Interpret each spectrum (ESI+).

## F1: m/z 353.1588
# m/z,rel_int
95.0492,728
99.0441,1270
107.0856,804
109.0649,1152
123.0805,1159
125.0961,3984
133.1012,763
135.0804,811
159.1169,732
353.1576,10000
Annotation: Likely formula C18H24O7 ([M+H]+, ion C18H25O7+). This scan alone may not settle the call. RT 329 s.
Annotated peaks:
- 95.0492 C6H7O+
- 99.0441 C5H7O2+
- 107.0856 C8H11+
- 109.0649 C7H9O+
- 125.0961 C8H13O+
- 159.1169 C12H15+
- 353.1576 C18H25O7+ (precursor)

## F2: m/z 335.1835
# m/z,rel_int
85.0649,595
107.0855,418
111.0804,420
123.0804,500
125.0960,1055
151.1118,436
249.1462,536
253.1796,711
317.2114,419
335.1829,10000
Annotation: Ion formula probably C17H28NaO5+. The call may need more than this one scan. RT 368 s.
Annotated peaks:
- 85.0649 C5H9O+
- 107.0855 C8H11+
- 111.0804 C7H11O+
- 125.0960 C8H13O+
- 151.1118 C10H15O+
- 249.1462 C13H22NaO3+
- 253.1796 C15H25O3+
- 335.1829 C17H28NaO5+ (precursor)

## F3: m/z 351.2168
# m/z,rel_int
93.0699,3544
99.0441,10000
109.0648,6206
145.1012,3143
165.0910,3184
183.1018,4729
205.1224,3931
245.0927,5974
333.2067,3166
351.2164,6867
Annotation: Likely formula C20H30O5 ([M+H]+, ion C20H31O5+). RT 369 s.
Annotated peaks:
- 93.0699 C7H9+
- 99.0441 C5H7O2+
- 109.0648 C7H9O+
- 145.1012 C11H13+
- 165.0910 C10H13O2+
- 183.1018 C10H15O3+
- 205.1224 C13H17O2+
- 333.2067 C20H29O4+
- 351.2164 C20H31O5+ (precursor)

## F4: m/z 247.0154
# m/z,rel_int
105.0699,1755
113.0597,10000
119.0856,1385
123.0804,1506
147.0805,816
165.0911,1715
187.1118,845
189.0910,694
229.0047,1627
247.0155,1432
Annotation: Mass differences fit H2O to 229.0047. No formula scored well. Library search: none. RT 369 s.

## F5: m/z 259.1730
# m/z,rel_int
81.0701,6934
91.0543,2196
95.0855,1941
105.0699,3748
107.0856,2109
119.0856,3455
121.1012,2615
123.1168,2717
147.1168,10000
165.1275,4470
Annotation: Candidate ion formulas, none certain: C14H27O2S+ (score 0.64, explains 97%). Under C14H27O2S+: peaks explained: 165.1275 C11H17O+, 147.1168 C11H15+, 123.1168 C9H15+, 119.0856 C9H11+, 107.0856 C8H11+, 105.0699 C8H9+, 95.0855 C7H11+, 91.0543 C7H7+, 81.0701 C6H9+. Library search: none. RT 375 s.

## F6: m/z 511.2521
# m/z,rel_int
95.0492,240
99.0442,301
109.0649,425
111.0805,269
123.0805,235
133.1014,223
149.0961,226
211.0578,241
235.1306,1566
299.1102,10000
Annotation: Candidate ion formulas, none certain: C24H40NaO10+ (score 0.33, explains 100%). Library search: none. RT 411 s.

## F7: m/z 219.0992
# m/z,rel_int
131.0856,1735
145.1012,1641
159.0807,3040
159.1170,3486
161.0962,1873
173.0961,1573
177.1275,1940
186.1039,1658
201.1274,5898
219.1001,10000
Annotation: Composition C11H16NaO3+; not identified further. This ion alone may not settle the call. RT 426 s.
Annotated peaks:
- 131.0856 C10H11+
- 145.1012 C11H13+
- 159.0807 C11H11O+
- 161.0962 C11H13O+
- 219.1001 C11H16NaO3+ (precursor)

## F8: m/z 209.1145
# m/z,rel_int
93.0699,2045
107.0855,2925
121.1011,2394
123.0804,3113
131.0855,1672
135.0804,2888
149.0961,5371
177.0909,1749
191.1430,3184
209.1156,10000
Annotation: Likely formula C10H18O3 ([M+Na]+, ion C10H18NaO3+). RT 440 s.
Annotated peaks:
- 93.0699 C7H9+
- 107.0855 C8H11+
- 131.0855 C10H11+
- 209.1156 C10H18NaO3+ (precursor)

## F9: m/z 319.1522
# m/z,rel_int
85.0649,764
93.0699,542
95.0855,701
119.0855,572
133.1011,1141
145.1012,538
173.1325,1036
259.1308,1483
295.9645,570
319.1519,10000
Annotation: Ion formula probably C16H24NaO5+. RT 445 s.
Annotated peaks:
- 85.0649 C5H9O+
- 93.0699 C7H9+
- 95.0855 C7H11+
- 119.0855 C9H11+
- 145.1012 C11H13+
- 173.1325 C13H17+
- 259.1308 C14H20NaO3+
- 319.1519 C16H24NaO5+ (precursor)

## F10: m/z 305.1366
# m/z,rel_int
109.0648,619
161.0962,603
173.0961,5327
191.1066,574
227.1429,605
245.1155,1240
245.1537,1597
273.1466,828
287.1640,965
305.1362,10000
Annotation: [M+Na]+ of C15H22O5; probably artemisinin, CC1CCC2C(C)C(=O)OC3OC4(C)CCC1C32OO4 or a near isomer. RT 446 s.
Annotated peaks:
- 109.0648 C7H9O+
- 161.0962 C11H13O+
- 173.0961 C12H13O+
- 191.1066 C12H15O2+
- 245.1155 C13H18NaO3+
- 305.1362 C15H22NaO5+ (precursor)
Ranked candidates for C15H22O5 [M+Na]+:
- artemisinin, CC1CCC2C(C)C(=O)OC3OC4(C)CCC1C32OO4: 44%
- CC1CCC2C(C)C(=O)OC3OC4(C)OC32C1CC4O: 8%
- CC1CCC2C(C)C(=O)OC23C2OOC(C)(CCC13)O2: 6%
- CC1CCC2C(C)C(=O)OC3OC4(C)OC4CC1C32O: 5%
- other: 37%

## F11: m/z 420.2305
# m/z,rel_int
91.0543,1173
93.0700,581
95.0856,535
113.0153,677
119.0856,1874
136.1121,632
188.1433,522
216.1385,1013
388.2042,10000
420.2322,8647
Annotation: Mass differences fit CH4O to 388.2042. Low-mass fragments fit 136.1121 C9H14N+, 119.0856 C9H11+, 95.0856 C7H11+, 93.0700 C7H9+, 91.0543 C7H7+. Candidate ion formulas, none certain: C23H35NO4P+ (score 0.32, explains 97%). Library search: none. RT 447 s.

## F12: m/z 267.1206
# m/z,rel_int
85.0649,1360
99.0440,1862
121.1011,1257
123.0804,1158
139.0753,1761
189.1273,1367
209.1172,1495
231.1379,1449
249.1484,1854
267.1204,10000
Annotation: Likely formula C12H20O5 ([M+Na]+, ion C12H20NaO5+). RT 448 s.
Annotated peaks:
- 85.0649 C5H9O+
- 99.0440 C5H7O2+
- 139.0753 C8H11O2+
- 209.1172 C12H17O3+
- 267.1204 C12H20NaO5+ (precursor)

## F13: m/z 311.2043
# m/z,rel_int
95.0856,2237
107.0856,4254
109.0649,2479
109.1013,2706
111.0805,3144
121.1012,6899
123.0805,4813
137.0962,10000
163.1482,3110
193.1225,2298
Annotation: Candidate ion formulas, none certain: C18H31O2S+ (score 0.85, explains 96%). Under C18H31O2S+: fragment formulas: 193.1225 C12H17O2+, 163.1482 C12H19+, 137.0962 C9H13O+, 111.0805 C7H11O+, 109.1013 C8H13+, 109.0649 C7H9O+, 107.0856 C8H11+, 95.0856 C7H11+. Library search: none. RT 453 s.

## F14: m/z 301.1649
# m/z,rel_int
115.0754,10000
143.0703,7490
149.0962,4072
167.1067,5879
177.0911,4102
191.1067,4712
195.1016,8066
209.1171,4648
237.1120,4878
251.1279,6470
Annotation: Likely formula C15H24O6 ([M+H]+, ion C15H25O6+). RT 459 s.
Annotated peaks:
- 115.0754 C6H11O2+
- 143.0703 C7H11O3+
- 167.1067 C10H15O2+
- 191.1067 C12H15O2+
- 195.1016 C11H15O3+
- 209.1171 C12H17O3+
- 237.1120 C13H17O4+
- 251.1279 C14H19O4+

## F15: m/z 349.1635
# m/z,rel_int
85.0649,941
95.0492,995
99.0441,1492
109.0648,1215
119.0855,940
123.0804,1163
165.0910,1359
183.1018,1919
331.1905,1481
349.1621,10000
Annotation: Ion formula probably C17H26NaO6+. This scan alone may not settle the call. RT 460 s.
Annotated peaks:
- 85.0649 C5H9O+
- 95.0492 C6H7O+
- 99.0441 C5H7O2+
- 109.0648 C7H9O+
- 119.0855 C9H11+
- 165.0910 C10H13O2+
- 183.1018 C10H15O3+
- 349.1621 C17H26NaO6+ (precursor)

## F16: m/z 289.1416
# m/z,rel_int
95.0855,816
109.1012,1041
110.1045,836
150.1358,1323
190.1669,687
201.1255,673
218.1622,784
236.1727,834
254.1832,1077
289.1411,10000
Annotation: Ion formula probably C15H22NaO4+. RT 471 s.
Annotated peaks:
- 95.0855 C7H11+
- 109.1012 C8H13+
- 201.1255 C12H18NaO+
- 289.1411 C15H22NaO4+ (precursor)

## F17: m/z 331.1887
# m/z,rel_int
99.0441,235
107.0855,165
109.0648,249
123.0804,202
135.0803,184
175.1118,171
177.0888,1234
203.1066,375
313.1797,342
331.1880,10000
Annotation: Ion formula probably C18H28NaO4+. This ion alone may not settle the call. RT 474 s.
Annotated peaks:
- 99.0441 C5H7O2+
- 107.0855 C8H11+
- 109.0648 C7H9O+
- 175.1118 C12H15O+
- 177.0888 C9H14NaO2+
- 203.1066 C13H15O2+
- 331.1880 C18H28NaO4+ (precursor)

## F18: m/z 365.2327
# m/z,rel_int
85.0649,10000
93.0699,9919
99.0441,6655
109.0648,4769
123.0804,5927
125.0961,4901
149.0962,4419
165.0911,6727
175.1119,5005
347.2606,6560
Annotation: Likely formula C21H32O5 ([M+H]+, ion C21H33O5+). RT 513 s.
Annotated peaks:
- 85.0649 C5H9O+
- 93.0699 C7H9+
- 99.0441 C5H7O2+
- 109.0648 C7H9O+
- 125.0961 C8H13O+
- 165.0911 C10H13O2+
- 175.1119 C12H15O+

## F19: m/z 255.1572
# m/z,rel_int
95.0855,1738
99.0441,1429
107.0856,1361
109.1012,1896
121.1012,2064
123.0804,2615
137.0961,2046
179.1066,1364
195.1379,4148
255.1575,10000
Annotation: Low-mass fragments fit 137.0961 C9H13O+, 109.1012 C8H13+, 107.0856 C8H11+, 99.0441 C5H7O2+, 95.0855 C7H11+. Candidate ion formulas, none certain: C12H24NaO4+ (score 0.27, explains 96%). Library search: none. RT 514 s.

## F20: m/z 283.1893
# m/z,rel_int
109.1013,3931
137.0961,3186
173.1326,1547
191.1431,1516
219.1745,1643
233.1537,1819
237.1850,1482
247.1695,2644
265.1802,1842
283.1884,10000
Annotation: Low-mass fragments fit 137.0961 C9H13O+, 109.1013 C8H13+. No formula scored well. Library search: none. RT 517 s.

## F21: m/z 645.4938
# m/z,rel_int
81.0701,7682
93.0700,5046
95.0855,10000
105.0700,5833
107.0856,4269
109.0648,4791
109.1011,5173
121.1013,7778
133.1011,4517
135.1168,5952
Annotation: Candidate ion formulas, none certain: C36H69O9+ (score 0.73, explains 91%). If right, neutral C36H68O9, [M+H]+. Under C36H69O9+: main product ions: 135.1168 C10H15+, 109.1011 C8H13+, 109.0648 C7H9O+, 107.0856 C8H11+, 105.0700 C8H9+, 95.0855 C7H11+, 93.0700 C7H9+, 81.0701 C6H9+. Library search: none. RT 520 s.

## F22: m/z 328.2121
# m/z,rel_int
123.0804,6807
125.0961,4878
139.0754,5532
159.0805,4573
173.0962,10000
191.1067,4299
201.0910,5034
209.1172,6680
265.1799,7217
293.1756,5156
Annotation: Ion formula probably C17H30NO5+. RT 525 s.
Annotated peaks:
- 125.0961 C8H13O+
- 139.0754 C8H11O2+
- 159.0805 C11H11O+
- 173.0962 C12H13O+
- 209.1172 C12H17O3+
- 265.1799 C16H25O3+
- 293.1756 C17H25O4+
Ranked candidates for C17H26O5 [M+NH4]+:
- Botrydial, CC(=O)OC1CC(C)C(C=O)C2(O)C1C(C)(C)CC2(C)C=O: 11%
- CC(=O)OC1CC2C(C)(C)CC(C)(C=O)C2(O)C(C=O)C1C: 4%
- CC(=O)OCC1(CO)CC(=CC=C(C(C)C)C(C)C)C(=O)O1: 4%
- other: 81%

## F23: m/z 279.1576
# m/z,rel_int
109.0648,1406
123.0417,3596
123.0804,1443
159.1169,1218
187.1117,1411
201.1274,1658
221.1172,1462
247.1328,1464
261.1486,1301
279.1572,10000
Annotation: Low-mass fragments fit 159.1169 C12H15+, 109.0648 C7H9O+. No formula scored well. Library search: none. RT 527 s.

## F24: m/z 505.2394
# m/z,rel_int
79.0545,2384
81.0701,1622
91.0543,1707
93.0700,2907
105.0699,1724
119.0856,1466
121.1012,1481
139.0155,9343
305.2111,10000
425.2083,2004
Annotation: Low-mass fragments fit 119.0856 C9H11+, 105.0699 C8H9+, 93.0700 C7H9+, 91.0543 C7H7+, 81.0701 C6H9+, 79.0545 C6H7+. No formula scored well. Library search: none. RT 530 s.

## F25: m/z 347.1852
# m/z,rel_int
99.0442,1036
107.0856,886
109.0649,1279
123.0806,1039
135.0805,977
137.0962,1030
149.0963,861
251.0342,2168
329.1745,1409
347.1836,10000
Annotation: Ion formula probably C20H27O5+. RT 534 s.
Annotated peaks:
- 99.0442 C5H7O2+
- 107.0856 C8H11+
- 109.0649 C7H9O+
- 137.0962 C9H13O+
- 329.1745 C20H25O4+
- 347.1836 C20H27O5+ (precursor)

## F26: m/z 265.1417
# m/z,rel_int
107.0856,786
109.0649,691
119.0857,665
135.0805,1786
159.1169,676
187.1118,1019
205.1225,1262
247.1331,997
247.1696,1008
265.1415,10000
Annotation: A weak lead: FA 12:2;O2 methyl ester, C13H22O4, [M+Na]+. This ion alone may not settle the call. RT 537 s.
Annotated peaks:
- 107.0856 C8H11+
- 109.0649 C7H9O+
- 119.0857 C9H11+
- 159.1169 C12H15+
- 187.1118 C13H15O+
- 205.1225 C13H17O2+
- 265.1415 C13H22NaO4+ (precursor)

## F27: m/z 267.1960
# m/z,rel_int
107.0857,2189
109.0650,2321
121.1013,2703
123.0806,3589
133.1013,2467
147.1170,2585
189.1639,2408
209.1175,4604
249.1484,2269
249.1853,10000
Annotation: Composition C16H27O3+; not identified further. This scan alone may not settle the call. RT 539 s.
Annotated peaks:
- 107.0857 C8H11+
- 109.0650 C7H9O+
- 147.1170 C11H15+
- 189.1639 C14H21+
- 209.1175 C12H17O3+
- 249.1853 C16H25O2+

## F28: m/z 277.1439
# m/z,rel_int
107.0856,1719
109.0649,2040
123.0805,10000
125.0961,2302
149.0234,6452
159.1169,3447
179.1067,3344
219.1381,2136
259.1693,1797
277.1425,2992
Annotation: Likely formula C16H20O4 ([M+H]+, ion C16H21O4+). RT 560 s.
Annotated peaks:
- 107.0856 C8H11+
- 109.0649 C7H9O+
- 125.0961 C8H13O+
- 149.0234 C8H5O3+
- 159.1169 C12H15+
- 179.1067 C11H15O2+
- 219.1381 C14H19O2+
- 277.1425 C16H21O4+ (precursor)

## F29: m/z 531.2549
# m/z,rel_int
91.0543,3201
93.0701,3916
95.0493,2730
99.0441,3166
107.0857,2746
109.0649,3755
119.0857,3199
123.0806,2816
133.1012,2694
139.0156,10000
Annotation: Low-mass fragments fit 119.0857 C9H11+, 109.0649 C7H9O+, 107.0857 C8H11+, 99.0441 C5H7O2+, 95.0493 C6H7O+, 93.0701 C7H9+, 91.0543 C7H7+. Candidate ion formulas, none certain: C26H44O7PS+ (score 0.10, explains 100%). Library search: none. RT 564 s.

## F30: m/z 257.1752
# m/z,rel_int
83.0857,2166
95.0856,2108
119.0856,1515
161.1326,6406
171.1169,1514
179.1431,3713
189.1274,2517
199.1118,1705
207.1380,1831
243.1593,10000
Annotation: A weak lead: FA 13:2;O2 methyl ester, C14H24O4, [M+H]+. RT 577 s.
Annotated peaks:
- 83.0857 C6H11+
- 95.0856 C7H11+
- 119.0856 C9H11+
- 161.1326 C12H17+
- 171.1169 C13H15+
- 179.1431 C12H19O+
- 189.1274 C13H17O+
- 207.1380 C13H19O2+
- 243.1593 C13H23O4+

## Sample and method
Source given for the study: environmental samples
Mass spectrometer: Q Exactive
Preparation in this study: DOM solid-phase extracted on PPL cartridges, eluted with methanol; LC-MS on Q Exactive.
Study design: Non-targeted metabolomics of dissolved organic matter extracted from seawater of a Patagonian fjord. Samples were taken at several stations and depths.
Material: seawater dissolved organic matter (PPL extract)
Extract: PPL solid-phase extraction, methanol
Setting: water depth 2 m
Project: DOM - Patagonia Fjord
